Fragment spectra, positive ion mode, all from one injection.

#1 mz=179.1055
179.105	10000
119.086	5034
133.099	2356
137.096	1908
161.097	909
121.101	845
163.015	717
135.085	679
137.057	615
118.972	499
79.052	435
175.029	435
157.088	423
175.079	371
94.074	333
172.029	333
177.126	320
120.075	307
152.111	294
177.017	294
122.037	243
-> Likely formula C11H14O2 ([M+H]+, ion C11H15O2+). Estimated probability 0.89. tR 168 s.
Annotated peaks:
79.052 C6H7+
119.086 C9H11+ (loss of C2H4O2)
121.101 C9H13+ (loss of C2H2O2)
133.099 C10H13+ (loss of CH2O2)
137.096 C9H13O+ (loss of C2H2O)
161.097 C11H13O+ (loss of H2O)
179.105 precursor

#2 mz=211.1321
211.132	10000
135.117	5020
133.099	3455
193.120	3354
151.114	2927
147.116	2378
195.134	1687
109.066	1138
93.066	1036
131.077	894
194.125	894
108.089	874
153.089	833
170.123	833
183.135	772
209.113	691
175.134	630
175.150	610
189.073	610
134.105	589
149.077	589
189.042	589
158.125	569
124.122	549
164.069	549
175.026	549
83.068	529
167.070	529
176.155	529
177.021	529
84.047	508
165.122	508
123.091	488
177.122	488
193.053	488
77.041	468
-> The ion is C12H19O3+. tR 168 s.

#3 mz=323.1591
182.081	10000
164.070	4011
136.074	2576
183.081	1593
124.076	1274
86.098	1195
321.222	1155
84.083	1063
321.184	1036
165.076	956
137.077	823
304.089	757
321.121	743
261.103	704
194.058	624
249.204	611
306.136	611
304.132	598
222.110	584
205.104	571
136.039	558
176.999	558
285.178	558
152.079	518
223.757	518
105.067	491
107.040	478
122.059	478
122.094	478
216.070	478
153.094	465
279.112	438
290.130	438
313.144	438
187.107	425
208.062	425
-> Tentative composition C16H23N2O5+. Estimated probability 0.56. tR 175 s.
Annotated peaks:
122.059 C7H8NO+
122.094 C8H12N+
124.076 C7H10NO+
136.039 C7H6NO2+
136.074 C8H10NO+
164.070 C9H10NO2+
182.081 C9H12NO3+
187.107 C8H15N2O3+
194.058 C13H8NO+
205.104 C9H17O5+
222.110 C12H16NO3+

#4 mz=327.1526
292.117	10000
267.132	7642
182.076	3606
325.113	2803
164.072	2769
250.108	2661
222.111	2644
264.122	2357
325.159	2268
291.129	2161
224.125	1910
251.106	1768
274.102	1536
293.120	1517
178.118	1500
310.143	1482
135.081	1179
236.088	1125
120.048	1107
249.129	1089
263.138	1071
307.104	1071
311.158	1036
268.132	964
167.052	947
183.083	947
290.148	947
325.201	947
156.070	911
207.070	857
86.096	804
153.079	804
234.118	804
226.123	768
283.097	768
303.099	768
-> The ion is C15H23N2O6+. A better scan would help confirm this. Estimated probability 0.97. tR 174 s.
Annotated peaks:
86.096 C5H12N+
135.081 C9H11O+
183.083 C6H15O6+
222.111 C12H16NO3+
224.125 C12H18NO3+
249.129 C11H21O6+ (loss of C4H2N2)
250.108 C13H16NO4+ (loss of C2H7NO2)
263.138 C14H19N2O3+ (loss of CH2O2 + H2O)
264.122 C14H18NO4+ (loss of CH5NO2)
267.132 C13H19N2O4+ (loss of C2H4O2)
291.129 C15H19N2O4+ (loss of 2 H2O)
292.117 C15H18NO5+ (loss of H2O + NH3)

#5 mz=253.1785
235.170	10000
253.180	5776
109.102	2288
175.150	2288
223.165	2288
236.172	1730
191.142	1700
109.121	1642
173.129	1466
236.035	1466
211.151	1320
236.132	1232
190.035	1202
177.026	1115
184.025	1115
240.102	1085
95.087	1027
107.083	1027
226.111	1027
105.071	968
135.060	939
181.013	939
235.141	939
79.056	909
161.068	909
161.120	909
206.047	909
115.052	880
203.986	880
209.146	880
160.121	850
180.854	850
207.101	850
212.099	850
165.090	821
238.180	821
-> The ion is C15H25O3+. tR 164 s.

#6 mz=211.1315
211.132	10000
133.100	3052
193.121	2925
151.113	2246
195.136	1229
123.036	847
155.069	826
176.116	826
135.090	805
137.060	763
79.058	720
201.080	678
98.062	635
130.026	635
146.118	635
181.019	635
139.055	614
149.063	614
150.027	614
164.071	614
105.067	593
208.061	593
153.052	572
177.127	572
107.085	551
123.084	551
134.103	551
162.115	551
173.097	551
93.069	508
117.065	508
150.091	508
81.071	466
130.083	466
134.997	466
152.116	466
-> The ion is C12H19O3+. tR 170 s.

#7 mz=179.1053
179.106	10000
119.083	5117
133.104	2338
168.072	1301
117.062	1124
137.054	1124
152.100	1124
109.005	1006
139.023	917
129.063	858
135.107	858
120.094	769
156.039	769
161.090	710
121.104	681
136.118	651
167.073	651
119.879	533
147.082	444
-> Likely formula C11H14O2 ([M+H]+, ion C11H15O2+). tR 171 s.

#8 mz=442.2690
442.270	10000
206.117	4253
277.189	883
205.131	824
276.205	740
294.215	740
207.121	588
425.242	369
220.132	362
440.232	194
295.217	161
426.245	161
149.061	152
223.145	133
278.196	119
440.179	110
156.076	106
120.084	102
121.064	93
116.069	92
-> Likely formula C25H35N3O4 ([M+H]+, ion C25H36N3O4+). Likely class: Phenols. Estimated probability 0.86. tR 168 s.
Annotated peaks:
205.131 C12H17N2O+
206.117 C12H16NO2+
220.132 C13H18NO2+
276.205 C16H26N3O+
277.189 C16H25N2O2+
294.215 C16H28N3O2+
425.242 C25H33N2O4+ (loss of NH3)
442.270 precursor
Chance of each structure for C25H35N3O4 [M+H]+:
NCCCCN(CCCNC(=O)CCc1ccc(O)cc1)C(=O)CCc1ccc(O)cc1 (in silico) 11%
O=C(CCc1ccc(O)cc1)NCCCCNCCCNC(=O)CCc1ccc(O)cc1 (in silico) 5%
other 84%

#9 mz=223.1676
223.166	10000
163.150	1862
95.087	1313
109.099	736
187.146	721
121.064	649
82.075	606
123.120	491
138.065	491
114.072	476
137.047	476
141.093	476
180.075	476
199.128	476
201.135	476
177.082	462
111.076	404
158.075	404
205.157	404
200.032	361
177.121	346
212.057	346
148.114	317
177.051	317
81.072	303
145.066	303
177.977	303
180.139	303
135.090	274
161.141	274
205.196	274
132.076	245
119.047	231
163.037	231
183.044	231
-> The ion is C14H23O2+. A better scan would help confirm this. tR 163 s.

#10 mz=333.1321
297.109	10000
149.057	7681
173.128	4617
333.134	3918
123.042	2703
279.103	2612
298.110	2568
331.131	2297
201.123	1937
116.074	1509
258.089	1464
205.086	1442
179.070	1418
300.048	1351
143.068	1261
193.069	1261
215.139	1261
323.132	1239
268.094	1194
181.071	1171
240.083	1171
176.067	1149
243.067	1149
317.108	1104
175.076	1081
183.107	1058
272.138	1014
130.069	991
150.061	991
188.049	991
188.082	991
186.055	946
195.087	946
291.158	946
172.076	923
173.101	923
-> Tentative composition C18H21O6+. Estimated probability 0.67. tR 163 s.
Annotated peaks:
123.042 C7H7O2+
149.057 C9H9O2+
175.076 C11H11O2+
179.070 C10H11O3+
181.071 C6H13O6+
193.069 C7H13O6+
195.087 C7H15O6+
205.086 C12H13O3+
243.067 C14H11O4+ (loss of C4H10O2)
279.103 C18H15O3+ (loss of 3 H2O)
297.109 C18H17O4+ (loss of 2 H2O)
333.134 precursor

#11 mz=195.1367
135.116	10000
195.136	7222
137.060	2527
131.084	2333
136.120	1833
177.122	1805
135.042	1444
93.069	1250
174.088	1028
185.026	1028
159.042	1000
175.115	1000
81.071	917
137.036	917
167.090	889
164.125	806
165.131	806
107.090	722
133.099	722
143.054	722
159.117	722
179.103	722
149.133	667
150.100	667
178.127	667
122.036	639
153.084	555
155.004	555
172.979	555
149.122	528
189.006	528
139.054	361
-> Likely formula C12H18O2 ([M+H]+, ion C12H19O2+). Estimated probability 0.90. tR 167 s.
Annotated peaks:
93.069 C7H9+
131.084 C10H11+ (loss of C2H8O2)
133.099 C10H13+ (loss of C2H6O2)
135.116 C10H15+ (loss of C2H4O2)
137.060 C8H9O2+ (loss of C4H10)
149.133 C11H17+ (loss of CH2O2)
159.117 C12H15+ (loss of 2 H2O)
195.136 precursor
Chance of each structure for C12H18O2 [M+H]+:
C=C(C)C1CC=C(C)C(OC(C)=O)C1 13%
3,4,4a,5,6,7,7a,8,9,10-decahydrocyclopenta[i]chromen-2-one, O=C1CCC2CCCC3CCCC32O1 6%
p-Mentha-1(7),5-dien-2-ol acetate, C=C1C=CC(C(C)C)CC1OC(C)=O 6%
other 75%

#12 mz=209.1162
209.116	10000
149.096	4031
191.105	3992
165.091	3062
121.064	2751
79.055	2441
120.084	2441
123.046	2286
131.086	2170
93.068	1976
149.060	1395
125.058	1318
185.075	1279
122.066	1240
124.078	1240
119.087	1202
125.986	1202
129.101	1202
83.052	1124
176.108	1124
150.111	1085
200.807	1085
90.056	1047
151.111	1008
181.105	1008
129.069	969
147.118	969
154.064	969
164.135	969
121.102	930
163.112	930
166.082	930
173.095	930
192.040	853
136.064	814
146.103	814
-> Precursor loses H2O to 191.105, 2 H2O to 173.095, CH2O2 to 163.112, C2H4O2 to 149.096. By mass alone: 121.102 C9H13+, 90.056 C3H8NO2+, 79.055 C6H7+. tR 173 s.

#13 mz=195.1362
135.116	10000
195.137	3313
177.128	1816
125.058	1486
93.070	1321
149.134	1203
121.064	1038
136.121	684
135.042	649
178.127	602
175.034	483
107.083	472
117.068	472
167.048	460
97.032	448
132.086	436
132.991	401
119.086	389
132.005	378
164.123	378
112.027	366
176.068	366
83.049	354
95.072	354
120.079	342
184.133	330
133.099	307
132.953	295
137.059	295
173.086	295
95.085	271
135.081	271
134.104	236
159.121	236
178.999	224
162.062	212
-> Likely formula C12H18O2 ([M+H]+, ion C12H19O2+). A better scan would help confirm this. Estimated probability 0.79. tR 165 s.
Annotated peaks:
93.070 C7H9+
117.068 C9H9+ (loss of C3H10O2)
121.064 C8H9O+ (loss of C4H10O)
125.058 C7H9O2+ (loss of C5H10)
135.116 C10H15+ (loss of C2H4O2)
177.128 C12H17O+ (loss of H2O)
195.137 precursor
Chance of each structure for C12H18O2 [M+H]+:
C=C(C)C1CC=C(C)C(OC(C)=O)C1 18%
Pinocarvyl acetate, trans-, C=C1C(OC(C)=O)CC2CC1C2(C)C 5%
2-(3-methyl-1-bicyclo[3.3.1]non-4-enyl)acetic acid, CC1C=C2CCCC(CC(=O)O)(C2)C1 3%
other 74%

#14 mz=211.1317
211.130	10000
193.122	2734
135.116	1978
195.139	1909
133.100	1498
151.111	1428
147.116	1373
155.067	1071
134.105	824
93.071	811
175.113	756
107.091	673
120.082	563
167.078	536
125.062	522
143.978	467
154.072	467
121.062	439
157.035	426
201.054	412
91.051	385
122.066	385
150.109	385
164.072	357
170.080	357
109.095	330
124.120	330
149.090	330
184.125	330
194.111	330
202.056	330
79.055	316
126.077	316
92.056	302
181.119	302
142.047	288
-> Precursor loses H2O to 193.122, C2H4O2 to 151.111, CH2O2 + H2O to 147.116. Candidate ion formulas, none certain: C12H19O3+ 0.92. Under C12H19O3+: peaks explained: 193.122 C12H17O2+, 151.111 C10H15O+, 147.116 C11H15+, 135.116 C10H15+, 133.100 C10H13+, 121.062 C8H9O+, 79.055 C6H7+. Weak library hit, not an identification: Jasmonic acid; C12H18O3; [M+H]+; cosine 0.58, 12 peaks. tR 169 s.

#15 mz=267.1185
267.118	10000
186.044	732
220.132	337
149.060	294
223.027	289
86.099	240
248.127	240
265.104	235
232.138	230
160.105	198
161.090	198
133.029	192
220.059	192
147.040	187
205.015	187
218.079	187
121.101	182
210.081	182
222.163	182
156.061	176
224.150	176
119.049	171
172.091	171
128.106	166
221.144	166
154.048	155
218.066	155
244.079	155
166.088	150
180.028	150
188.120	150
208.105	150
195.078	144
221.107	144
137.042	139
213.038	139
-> The ion is C12H20NaO5+. Another ion of the same compound would help confirm this. tR 166 s.

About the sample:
Source: Mus musculus
Instrument: maXis
Antibiotics: none
Time: 2 months
Material: feces
Method: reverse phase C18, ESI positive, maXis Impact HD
Extract: ethanol-water (9:1)
Strain: C57Bl/6
Treatment: normal chow diet
Study: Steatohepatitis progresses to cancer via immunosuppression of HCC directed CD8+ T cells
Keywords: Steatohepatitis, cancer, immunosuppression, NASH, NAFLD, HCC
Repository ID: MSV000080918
